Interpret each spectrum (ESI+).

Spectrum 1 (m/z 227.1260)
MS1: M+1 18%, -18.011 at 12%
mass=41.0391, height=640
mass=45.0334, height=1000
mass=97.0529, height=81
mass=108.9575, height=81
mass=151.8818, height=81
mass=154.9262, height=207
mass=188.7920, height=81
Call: Best ion formula, uncertain: C12H19O4+. Confidence 0.58. RT 32 s. Collision energy 20.
Fragment ions: 45.0334: C2H5O+; 41.0391: C3H5+
Candidates for C12H18O4 [M+H]+, with the chance of each: Dibutyl squarate, CCCCOc1c(OCCCC)c(=O)c1=O 0.12; none of these 0.88

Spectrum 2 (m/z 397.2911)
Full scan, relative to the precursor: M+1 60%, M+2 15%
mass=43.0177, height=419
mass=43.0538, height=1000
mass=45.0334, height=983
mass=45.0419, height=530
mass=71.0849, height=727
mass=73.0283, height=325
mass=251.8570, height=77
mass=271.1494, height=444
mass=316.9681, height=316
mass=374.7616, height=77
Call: Low-mass fragments fit 73.0283 C3H5O2+, 71.0849 C5H11+, 45.0334 C2H5O+, 43.0538 C3H7+, 43.0177 C2H3O+. RT 32 s. Collision energy 20.

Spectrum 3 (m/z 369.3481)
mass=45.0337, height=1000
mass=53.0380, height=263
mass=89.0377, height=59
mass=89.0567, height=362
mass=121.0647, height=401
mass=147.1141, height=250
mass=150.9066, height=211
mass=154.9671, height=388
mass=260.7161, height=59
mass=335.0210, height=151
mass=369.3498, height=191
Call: Low-mass fragments fit 89.0377 C7H5+, 53.0380 C4H5+. RT 32 s. Collision energy 20.

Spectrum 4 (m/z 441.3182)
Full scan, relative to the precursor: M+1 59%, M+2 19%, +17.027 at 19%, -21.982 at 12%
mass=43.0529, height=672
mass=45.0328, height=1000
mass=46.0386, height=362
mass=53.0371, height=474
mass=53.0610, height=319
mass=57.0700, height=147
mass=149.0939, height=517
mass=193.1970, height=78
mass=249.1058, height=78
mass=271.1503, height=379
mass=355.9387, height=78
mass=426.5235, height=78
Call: Low-mass fragments fit 57.0700 C4H9+, 45.0328 C2H5O+. RT 32 s. Collision energy 20.

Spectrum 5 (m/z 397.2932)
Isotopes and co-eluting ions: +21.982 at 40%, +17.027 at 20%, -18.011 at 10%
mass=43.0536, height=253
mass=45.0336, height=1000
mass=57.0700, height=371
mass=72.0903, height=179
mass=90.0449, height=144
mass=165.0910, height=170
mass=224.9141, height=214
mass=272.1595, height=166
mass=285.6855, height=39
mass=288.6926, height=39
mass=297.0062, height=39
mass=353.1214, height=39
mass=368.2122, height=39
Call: Low-mass fragments fit 57.0700 C4H9+, 45.0336 C2H5O+, 43.0536 C3H7+. RT 33 s. Collision energy 20.

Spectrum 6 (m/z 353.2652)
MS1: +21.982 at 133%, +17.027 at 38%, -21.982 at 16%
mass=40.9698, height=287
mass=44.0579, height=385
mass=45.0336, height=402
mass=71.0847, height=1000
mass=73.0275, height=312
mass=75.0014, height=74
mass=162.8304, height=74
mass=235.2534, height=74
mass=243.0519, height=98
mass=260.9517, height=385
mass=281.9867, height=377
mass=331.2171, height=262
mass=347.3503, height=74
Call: Best ion formula, uncertain: C21H37O4+. Confidence 0.54. RT 33 s. Collision energy 20.
Fragment ions: 73.0275: C3H5O2+; 71.0847: C5H11+; 45.0336: C2H5O+

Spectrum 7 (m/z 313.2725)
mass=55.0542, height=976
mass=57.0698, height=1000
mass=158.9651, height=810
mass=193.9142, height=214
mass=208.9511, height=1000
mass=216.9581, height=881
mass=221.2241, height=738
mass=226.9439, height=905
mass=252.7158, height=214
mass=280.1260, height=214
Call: Low-mass fragments fit 57.0698 C4H9+, 55.0542 C4H7+. RT 33 s. Collision energy 20.

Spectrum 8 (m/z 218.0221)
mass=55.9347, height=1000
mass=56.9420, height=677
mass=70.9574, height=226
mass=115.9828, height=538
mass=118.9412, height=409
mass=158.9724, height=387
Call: Likely inorganic or metal-containing ion. Confidence 0.80. RT 34 s. Collision energy 20.

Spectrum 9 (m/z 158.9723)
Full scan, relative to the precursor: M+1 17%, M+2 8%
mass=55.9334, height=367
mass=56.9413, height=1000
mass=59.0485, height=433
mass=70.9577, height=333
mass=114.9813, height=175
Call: Reads as iron adduct ion (FeC4H7O3+). Confidence 0.92. RT 34 s. Collision energy 20.

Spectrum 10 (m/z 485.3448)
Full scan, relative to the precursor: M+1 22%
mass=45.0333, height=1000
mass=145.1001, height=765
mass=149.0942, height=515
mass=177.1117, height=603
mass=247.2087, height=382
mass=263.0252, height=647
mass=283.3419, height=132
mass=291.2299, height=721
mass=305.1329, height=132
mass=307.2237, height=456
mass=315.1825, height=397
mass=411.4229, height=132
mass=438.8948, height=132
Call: Low-mass fragments fit 145.1001 C11H13+, 45.0333 C2H5O+. RT 34 s. Collision energy 20.

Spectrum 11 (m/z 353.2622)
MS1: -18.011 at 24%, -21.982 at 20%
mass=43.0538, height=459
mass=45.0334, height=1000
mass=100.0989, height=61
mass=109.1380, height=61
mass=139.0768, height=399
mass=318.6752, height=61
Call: Low-mass fragments fit 45.0334 C2H5O+, 43.0538 C3H7+. RT 34 s. Collision energy 20.

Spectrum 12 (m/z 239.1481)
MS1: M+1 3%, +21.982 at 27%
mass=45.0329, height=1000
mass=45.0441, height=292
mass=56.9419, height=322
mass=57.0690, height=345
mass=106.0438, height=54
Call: Low-mass fragments fit 57.0690 C4H9+, 45.0329 C2H5O+. RT 35 s. Collision energy 20.

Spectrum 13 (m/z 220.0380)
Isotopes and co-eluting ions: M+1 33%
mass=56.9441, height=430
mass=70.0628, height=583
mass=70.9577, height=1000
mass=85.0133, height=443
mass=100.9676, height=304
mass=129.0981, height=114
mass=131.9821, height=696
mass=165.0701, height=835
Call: Reads as iron adduct ion (FeC7H16O4+). A better scan would help confirm this. Confidence 0.74. RT 36 s. Collision energy 20.

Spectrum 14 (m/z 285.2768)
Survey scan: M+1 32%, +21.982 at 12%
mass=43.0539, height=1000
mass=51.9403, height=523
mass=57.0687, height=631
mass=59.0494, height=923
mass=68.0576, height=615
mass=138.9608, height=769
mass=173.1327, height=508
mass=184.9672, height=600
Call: Best ion formula, uncertain: C18H37O2+. Some main peaks are unassigned, so the spectrum may be mixed. RT 37 s. Collision energy 20.

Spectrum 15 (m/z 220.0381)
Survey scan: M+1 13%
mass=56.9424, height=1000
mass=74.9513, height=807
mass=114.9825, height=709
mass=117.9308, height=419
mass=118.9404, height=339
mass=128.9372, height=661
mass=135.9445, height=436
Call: Likely inorganic or metal-containing ion. Confidence 0.65. RT 37 s. Collision energy 20.

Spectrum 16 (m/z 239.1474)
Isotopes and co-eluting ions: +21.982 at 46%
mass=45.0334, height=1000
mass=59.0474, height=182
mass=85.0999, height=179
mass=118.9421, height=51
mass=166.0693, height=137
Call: Ion C10H23O6+, likely [M+H]+ of C10H22O6; structure open. Likely class: Organooxygen compounds. A better scan would help confirm this. Confidence 0.90. RT 37 s. Collision energy 20.
Fragment ions: 85.0999: C6H13+; 45.0334: C2H5O+
Candidates for C10H22O6 [M+H]+, with the chance of each: pentaethylene glycol, OCCOCCOCCOCCOCCO 0.26; none of these 0.74

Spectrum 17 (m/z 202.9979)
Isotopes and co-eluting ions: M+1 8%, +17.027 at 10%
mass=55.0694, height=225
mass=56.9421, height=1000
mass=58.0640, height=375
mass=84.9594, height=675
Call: Likely inorganic or metal-containing ion. Confidence 0.65. RT 38 s. Collision energy 20.

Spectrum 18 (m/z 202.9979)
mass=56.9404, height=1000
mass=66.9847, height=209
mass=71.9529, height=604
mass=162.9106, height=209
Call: Likely inorganic or metal-containing ion. Confidence 0.65. RT 38 s. Collision energy 20.

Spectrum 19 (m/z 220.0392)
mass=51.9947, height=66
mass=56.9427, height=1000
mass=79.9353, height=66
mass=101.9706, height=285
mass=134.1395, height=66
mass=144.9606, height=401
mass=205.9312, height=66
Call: Likely inorganic or metal-containing ion. Confidence 0.65. RT 38 s. Collision energy 20.

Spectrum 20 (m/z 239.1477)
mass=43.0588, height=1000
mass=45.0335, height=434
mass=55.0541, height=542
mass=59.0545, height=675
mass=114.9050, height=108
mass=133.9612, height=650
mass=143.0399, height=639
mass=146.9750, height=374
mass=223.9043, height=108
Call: Best ion formula, uncertain: C10H23O6+. A better scan would help confirm this. Some main peaks are unassigned, so the spectrum may be mixed. The spectrum may be mixed. RT 39 s. Collision energy 20.

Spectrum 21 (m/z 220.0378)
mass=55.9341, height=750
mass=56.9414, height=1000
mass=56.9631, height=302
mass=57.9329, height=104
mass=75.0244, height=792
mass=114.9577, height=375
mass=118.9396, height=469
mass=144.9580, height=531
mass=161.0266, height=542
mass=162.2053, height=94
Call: Likely inorganic or metal-containing ion. Confidence 0.65. RT 39 s. Collision energy 20.

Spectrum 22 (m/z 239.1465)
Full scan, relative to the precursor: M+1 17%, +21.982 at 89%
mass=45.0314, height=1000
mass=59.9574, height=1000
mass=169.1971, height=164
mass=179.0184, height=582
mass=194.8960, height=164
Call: The ion is C10H23O6+. A better scan would help confirm this. Some main peaks are unassigned, so the spectrum may be mixed. RT 39 s. Collision energy 20.

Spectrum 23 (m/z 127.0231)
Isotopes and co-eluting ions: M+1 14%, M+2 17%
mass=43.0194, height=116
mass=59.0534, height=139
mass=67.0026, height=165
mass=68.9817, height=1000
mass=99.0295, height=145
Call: Reads as magnesium adduct ion (MgC4H7O3+). A better scan would help confirm this. Confidence 0.70. RT 39 s. Collision energy 20.

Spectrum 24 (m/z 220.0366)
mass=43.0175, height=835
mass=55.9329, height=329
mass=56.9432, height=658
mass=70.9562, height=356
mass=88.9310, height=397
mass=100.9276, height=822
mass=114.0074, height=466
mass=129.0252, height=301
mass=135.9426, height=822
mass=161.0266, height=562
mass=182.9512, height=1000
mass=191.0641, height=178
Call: Likely inorganic or metal-containing ion. Confidence 0.65. RT 40 s. Collision energy 20.

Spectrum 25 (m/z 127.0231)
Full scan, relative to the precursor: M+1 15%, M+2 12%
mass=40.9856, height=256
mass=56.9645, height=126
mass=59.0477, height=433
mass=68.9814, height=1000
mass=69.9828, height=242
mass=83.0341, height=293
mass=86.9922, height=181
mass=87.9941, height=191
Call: Reads as magnesium adduct ion (MgC4H7O3+). Confidence 0.72. RT 40 s. Collision energy 20.

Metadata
Organism or sample type: Homo sapiens
Instrument: Bruker TIMS tof MS
This injection: extract: FASP residue (concentrate); material: urine; chromatography: Reversed phase; Bruker Intensity Solo 1.8 C18-2 (2.1 × 100 mm 1.8 μm 90 Å)
Title: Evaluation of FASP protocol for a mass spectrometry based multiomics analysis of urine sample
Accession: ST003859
